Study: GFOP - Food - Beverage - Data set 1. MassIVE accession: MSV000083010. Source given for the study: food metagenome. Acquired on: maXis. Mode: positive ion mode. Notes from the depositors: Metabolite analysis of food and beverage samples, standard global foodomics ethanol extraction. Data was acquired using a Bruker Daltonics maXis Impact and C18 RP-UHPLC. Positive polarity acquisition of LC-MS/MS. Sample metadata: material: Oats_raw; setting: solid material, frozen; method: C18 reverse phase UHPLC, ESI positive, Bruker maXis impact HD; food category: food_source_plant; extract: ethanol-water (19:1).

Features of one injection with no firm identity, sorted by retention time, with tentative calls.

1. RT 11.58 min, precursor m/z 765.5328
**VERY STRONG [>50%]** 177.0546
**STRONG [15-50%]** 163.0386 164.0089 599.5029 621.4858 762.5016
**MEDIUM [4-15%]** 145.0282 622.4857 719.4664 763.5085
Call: [M+H]+ of C47H72O8; a weak lead is COc1cc(C=CC(=O)OCCCCCCCCCCCCCCCCCCCCCCCCCCCCOC(=O)C=Cc2ccc(O)c(O)c2)ccc1O or something close to it. Likely class: Cinnamic acids and derivatives.
Ranked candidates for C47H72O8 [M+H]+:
- 20% COc1cc(C=CC(=O)OCCCCCCCCCCCCCCCCCCCCCCCCCCCCOC(=O)C=Cc2ccc(O)c(O)c2)ccc1O
- 5% COc1ccc(C=CC(=O)OCCCCCCCCCCCCCCCCCCCCCCCCCCCCOC(=O)C=Cc2ccc(O)c(O)c2)cc1O (in silico)
- 75% other
Assigned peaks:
- 621.4858 = C41H65O4+ (C6H8O4 lost)
- 599.5029 = C39H67O4+ (C8H6O4 lost)
- 177.0546 = C10H9O3+
- 163.0386 = C9H7O3+
- 145.0282 = C9H5O2+

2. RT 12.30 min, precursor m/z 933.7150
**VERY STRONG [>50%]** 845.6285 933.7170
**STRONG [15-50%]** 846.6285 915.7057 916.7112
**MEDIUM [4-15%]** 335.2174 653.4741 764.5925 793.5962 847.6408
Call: Ion formula probably C57H98NaO8+.
Assigned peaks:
- 933.7170 = C57H98NaO8+ precursor
- 916.7112 = C57H97NaO7+•
- 915.7057 = C57H96NaO7+ (H2O lost)
- 847.6408 = C52H88NaO7+ (C5H10O lost)
- 845.6285 = C52H86NaO7+ (C5H12O lost)
- 653.4741 = C39H66NaO6+

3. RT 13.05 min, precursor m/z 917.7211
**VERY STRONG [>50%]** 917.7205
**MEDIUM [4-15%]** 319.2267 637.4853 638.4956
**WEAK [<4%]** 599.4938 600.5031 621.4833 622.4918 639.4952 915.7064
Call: Ion formula probably C57H98NaO7+.
Assigned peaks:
- 917.7205 = C57H98NaO7+ precursor
- 639.4952 = C39H68NaO5+
- 637.4853 = C41H65O5+
- 622.4918 = C39H67NaO4+•
- 621.4833 = C39H66NaO4+
- 319.2267 = C20H31O3+
